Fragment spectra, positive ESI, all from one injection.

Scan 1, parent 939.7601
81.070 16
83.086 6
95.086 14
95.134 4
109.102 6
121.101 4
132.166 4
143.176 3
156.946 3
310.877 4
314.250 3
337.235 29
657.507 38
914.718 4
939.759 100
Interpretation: Tentative composition C57H104NaO8+. RT = 22.5 min.
Fragment ions: 939.759 = C57H104NaO8+ precursor; 121.101 = C9H13+; 109.102 = C8H13+; 95.086 = C7H11+; 83.086 = C6H11+; 81.070 = C6H9+

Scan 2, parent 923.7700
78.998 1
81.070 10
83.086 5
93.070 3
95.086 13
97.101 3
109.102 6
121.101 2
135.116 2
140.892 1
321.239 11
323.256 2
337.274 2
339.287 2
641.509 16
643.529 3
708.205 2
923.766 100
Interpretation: Tentative composition C57H104NaO7+. RT = 22.5 min.
Fragment ions: 923.766 = C57H104NaO7+ precursor; 641.509 = C39H70NaO5+; 337.274 = C21H37O3+; 321.239 = C18H34NaO3+; 135.116 = C10H15+; 121.101 = C9H13+; 109.102 = C8H13+; 97.101 = C7H13+; 95.086 = C7H11+; 93.070 = C7H9+; 83.086 = C6H11+; 81.070 = C6H9+

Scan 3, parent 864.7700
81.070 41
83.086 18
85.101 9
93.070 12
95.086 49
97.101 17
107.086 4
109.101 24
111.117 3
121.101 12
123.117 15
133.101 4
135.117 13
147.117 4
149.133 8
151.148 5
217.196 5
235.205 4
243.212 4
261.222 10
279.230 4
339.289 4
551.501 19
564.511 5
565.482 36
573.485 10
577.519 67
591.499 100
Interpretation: Tentative composition C53H102NO7+. RT = 22.6 min.
Fragment ions: 591.499 = C37H67O5+; 577.519 = C37H69O4+; 565.482 = C35H65O5+; 551.501 = C35H67O4+; 279.230 = C18H31O2+; 261.222 = C18H29O+; 217.196 = C16H25+; 151.148 = C11H19+; 149.133 = C11H17+; 147.117 = C11H15+; 135.117 = C10H15+; 123.117 = C9H15+; 121.101 = C9H13+; 109.101 = C8H13+; 107.086 = C8H11+; 97.101 = C7H13+; 95.086 = C7H11+; 93.070 = C7H9+; 85.101 = C6H13+; 83.086 = C6H11+; 81.070 = C6H9+

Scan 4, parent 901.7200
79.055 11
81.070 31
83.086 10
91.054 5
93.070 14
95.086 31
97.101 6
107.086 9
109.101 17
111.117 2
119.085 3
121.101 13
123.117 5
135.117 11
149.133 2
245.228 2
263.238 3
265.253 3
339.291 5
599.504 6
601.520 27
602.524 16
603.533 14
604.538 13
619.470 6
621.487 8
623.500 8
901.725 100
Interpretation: Tentative composition C57H98NaO6+. Estimated probability 0.53. RT = 22.6 min.
Fragment ions: 901.725 = C57H98NaO6+ precursor; 339.291 = C21H39O3+; 265.253 = C18H33O+; 263.238 = C18H31O+; 245.228 = C18H29+; 149.133 = C11H17+; 135.117 = C10H15+; 123.117 = C9H15+; 121.101 = C9H13+; 119.085 = C9H11+; 111.117 = C8H15+; 109.101 = C8H13+; 107.086 = C8H11+; 97.101 = C7H13+; 95.086 = C7H11+; 93.070 = C7H9+; 91.054 = C7H7+; 83.086 = C6H11+; 81.070 = C6H9+; 79.055 = C6H7+

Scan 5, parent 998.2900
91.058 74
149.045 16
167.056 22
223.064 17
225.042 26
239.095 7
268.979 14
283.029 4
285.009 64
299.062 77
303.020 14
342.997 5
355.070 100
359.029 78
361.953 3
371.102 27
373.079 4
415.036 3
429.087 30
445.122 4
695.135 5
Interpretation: Likely siloxane background ion. Estimated probability 0.95. RT = 22.6 min

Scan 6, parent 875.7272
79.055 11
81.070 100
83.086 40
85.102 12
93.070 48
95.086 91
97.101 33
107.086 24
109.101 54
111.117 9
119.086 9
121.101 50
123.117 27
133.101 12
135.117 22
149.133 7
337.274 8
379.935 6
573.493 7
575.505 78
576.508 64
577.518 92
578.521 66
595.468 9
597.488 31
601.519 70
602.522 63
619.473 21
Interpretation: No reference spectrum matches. No formula scored well. Fragments with one fitting formula: 149.133 C11H17+, 135.117 C10H15+, 133.101 C10H13+, 123.117 C9H15+, 121.101 C9H13+, 119.086 C9H11+, 111.117 C8H15+, 109.101 C8H13+, 107.086 C8H11+, 97.101 C7H13+, 95.086 C7H11+, 93.070 C7H9+, 85.102 C6H13+, 83.086 C6H11+, 81.070 C6H9+, 79.055 C6H7+. RT = 22.6 min

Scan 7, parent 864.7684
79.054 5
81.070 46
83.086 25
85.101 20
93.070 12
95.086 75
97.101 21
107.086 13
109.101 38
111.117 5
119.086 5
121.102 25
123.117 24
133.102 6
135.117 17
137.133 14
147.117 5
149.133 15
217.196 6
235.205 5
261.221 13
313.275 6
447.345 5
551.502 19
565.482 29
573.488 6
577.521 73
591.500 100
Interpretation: Tentative composition C53H102NO7+. RT = 22.6 min.
Fragment ions: 591.500 = C37H67O5+; 577.521 = C37H69O4+; 565.482 = C35H65O5+; 551.502 = C35H67O4+; 447.345 = C28H47O4+; 313.275 = C19H37O3+; 261.221 = C18H29O+; 235.205 = C16H27O+; 217.196 = C16H25+; 149.133 = C11H17+; 147.117 = C11H15+; 137.133 = C10H17+; 135.117 = C10H15+; 133.102 = C10H13+; 123.117 = C9H15+; 121.102 = C9H13+; 119.086 = C9H11+; 111.117 = C8H15+; 109.101 = C8H13+; 107.086 = C8H11+; 97.101 = C7H13+; 95.086 = C7H11+; 93.070 = C7H9+; 85.101 = C6H13+; 83.086 = C6H11+; 81.070 = C6H9+; 79.054 = C6H7+

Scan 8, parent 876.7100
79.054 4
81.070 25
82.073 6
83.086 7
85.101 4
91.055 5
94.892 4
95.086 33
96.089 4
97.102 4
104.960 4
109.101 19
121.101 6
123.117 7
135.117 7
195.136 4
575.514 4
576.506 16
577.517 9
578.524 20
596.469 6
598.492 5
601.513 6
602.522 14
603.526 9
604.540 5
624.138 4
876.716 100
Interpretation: Tentative composition C55H96NaO6+. RT = 22.6 min

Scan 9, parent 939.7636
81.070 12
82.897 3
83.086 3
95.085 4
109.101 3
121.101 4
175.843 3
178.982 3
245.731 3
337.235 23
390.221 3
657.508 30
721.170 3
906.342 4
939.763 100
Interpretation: Tentative composition C57H104NaO8+. RT = 22.6 min.
Fragment ions: 939.763 = C57H104NaO8+ precursor; 337.235 = C18H34NaO4+; 178.982 = C4H3O8+; 121.101 = C9H13+; 109.101 = C8H13+; 95.085 = C7H11+; 83.086 = C6H11+; 81.070 = C6H9+

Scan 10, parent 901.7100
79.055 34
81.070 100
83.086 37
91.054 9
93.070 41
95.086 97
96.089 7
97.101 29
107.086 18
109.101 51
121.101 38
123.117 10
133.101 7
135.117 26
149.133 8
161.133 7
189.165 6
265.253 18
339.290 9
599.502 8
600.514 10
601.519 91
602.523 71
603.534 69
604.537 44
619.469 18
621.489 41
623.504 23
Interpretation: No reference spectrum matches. No formula scored well. Fragments with one fitting formula: 161.133 C12H17+, 149.133 C11H17+, 135.117 C10H15+, 133.101 C10H13+, 123.117 C9H15+, 121.101 C9H13+, 109.101 C8H13+, 107.086 C8H11+, 97.101 C7H13+, 95.086 C7H11+, 93.070 C7H9+, 91.054 C7H7+, 83.086 C6H11+, 81.070 C6H9+, 79.055 C6H7+. RT = 22.6 min

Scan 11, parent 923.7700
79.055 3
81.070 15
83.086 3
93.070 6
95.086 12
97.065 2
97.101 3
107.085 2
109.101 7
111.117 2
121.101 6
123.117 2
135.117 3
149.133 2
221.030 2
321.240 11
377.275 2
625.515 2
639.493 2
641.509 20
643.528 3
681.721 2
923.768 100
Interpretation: Tentative composition C57H104NaO7+. RT = 22.6 min.
Fragment ions: 923.768 = C57H104NaO7+ precursor; 641.509 = C39H70NaO5+; 639.493 = C39H68NaO5+; 321.240 = C18H34NaO3+; 149.133 = C11H17+; 135.117 = C10H15+; 123.117 = C9H15+; 121.101 = C9H13+; 111.117 = C8H15+; 109.101 = C8H13+; 107.085 = C8H11+; 97.101 = C7H13+; 97.065 = C6H9O+; 95.086 = C7H11+; 93.070 = C7H9+; 83.086 = C6H11+; 81.070 = C6H9+; 79.055 = C6H7+

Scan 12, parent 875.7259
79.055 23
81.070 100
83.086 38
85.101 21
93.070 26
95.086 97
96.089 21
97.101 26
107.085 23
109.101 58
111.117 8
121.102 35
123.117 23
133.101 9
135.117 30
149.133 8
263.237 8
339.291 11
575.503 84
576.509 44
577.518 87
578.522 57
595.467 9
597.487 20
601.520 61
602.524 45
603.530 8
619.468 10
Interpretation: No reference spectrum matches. No formula scored well. Fragments with one fitting formula: 149.133 C11H17+, 135.117 C10H15+, 133.101 C10H13+, 123.117 C9H15+, 121.102 C9H13+, 111.117 C8H15+, 109.101 C8H13+, 107.085 C8H11+, 97.101 C7H13+, 95.086 C7H11+, 93.070 C7H9+, 85.101 C6H13+, 83.086 C6H11+, 81.070 C6H9+, 79.055 C6H7+. RT = 22.6 min

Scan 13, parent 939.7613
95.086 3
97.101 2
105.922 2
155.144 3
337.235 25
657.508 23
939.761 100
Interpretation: Tentative composition C57H104NaO8+. RT = 22.6 min.
Fragment ions: 939.761 = C57H104NaO8+ precursor; 337.235 = C18H34NaO4+; 155.144 = C10H19O+; 97.101 = C7H13+; 95.086 = C7H11+

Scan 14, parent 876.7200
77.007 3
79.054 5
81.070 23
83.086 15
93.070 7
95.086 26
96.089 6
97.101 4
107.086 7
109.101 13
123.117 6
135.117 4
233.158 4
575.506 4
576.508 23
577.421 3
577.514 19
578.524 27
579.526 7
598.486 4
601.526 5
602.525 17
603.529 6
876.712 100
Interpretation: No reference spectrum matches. No formula scored well. Fragments with one fitting formula: 135.117 C10H15+, 123.117 C9H15+, 109.101 C8H13+, 107.086 C8H11+, 97.101 C7H13+, 95.086 C7H11+, 93.070 C7H9+, 83.086 C6H11+, 81.070 C6H9+, 79.054 C6H7+. RT = 22.7 min

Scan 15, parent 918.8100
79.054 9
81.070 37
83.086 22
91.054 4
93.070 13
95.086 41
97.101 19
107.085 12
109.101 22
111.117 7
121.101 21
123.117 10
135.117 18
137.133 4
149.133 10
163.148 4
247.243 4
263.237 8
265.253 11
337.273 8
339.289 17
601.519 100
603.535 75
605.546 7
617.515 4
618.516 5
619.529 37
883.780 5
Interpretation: Tentative composition C57H108NO7+. RT = 22.7 min.
Fragment ions: 883.780 = C57H103O6+ (loss of H2O + NH3); 619.529 = C39H71O5+; 603.535 = C39H71O4+; 601.519 = C39H69O4+; 339.289 = C21H39O3+; 337.273 = C21H37O3+; 265.253 = C18H33O+; 263.237 = C18H31O+; 247.243 = C18H31+; 149.133 = C11H17+; 137.133 = C10H17+; 135.117 = C10H15+; 123.117 = C9H15+; 121.101 = C9H13+; 111.117 = C8H15+; 109.101 = C8H13+; 107.085 = C8H11+; 97.101 = C7H13+; 95.086 = C7H11+; 93.070 = C7H9+; 83.086 = C6H11+; 81.070 = C6H9+; 79.054 = C6H7+

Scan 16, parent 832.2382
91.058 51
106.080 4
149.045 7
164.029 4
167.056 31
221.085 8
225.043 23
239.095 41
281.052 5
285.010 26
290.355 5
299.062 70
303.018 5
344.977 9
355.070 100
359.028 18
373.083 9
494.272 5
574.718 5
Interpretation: Likely siloxane background ion. Estimated probability 0.95. RT = 22.7 min

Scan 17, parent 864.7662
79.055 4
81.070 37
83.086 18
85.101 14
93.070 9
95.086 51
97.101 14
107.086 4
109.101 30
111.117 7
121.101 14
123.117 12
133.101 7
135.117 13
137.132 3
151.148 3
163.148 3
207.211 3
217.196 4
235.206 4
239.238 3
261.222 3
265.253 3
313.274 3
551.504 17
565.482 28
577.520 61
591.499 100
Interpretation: Tentative composition C53H102NO7+. RT = 22.7 min.
Fragment ions: 591.499 = C37H67O5+; 577.520 = C37H69O4+; 565.482 = C35H65O5+; 551.504 = C35H67O4+; 217.196 = C16H25+; 135.117 = C10H15+; 133.101 = C10H13+; 123.117 = C9H15+; 121.101 = C9H13+; 111.117 = C8H15+; 109.101 = C8H13+; 107.086 = C8H11+; 97.101 = C7H13+; 95.086 = C7H11+; 93.070 = C7H9+; 85.101 = C6H13+; 83.086 = C6H11+; 81.070 = C6H9+

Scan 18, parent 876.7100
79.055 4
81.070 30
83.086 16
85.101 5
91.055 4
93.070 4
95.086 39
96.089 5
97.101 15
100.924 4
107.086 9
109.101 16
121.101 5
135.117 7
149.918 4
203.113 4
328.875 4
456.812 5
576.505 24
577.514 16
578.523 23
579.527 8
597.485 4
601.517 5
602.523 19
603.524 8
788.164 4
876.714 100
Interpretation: Tentative composition C55H96NaO6+. RT = 22.7 min

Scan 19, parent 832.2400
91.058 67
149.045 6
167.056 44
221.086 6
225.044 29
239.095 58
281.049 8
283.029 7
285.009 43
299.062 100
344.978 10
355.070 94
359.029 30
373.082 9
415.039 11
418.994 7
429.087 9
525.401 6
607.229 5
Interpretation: Likely siloxane background ion. Estimated probability 0.95. RT = 22.7 min

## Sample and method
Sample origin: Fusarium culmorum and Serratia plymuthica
Mass spectrometer: Q-Exactive
Preparation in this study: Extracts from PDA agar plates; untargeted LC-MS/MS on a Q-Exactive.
Treatment: co-culture interaction zone
Medium: PDA agar
Study: Fusarium - Serratia Interaction
Tags: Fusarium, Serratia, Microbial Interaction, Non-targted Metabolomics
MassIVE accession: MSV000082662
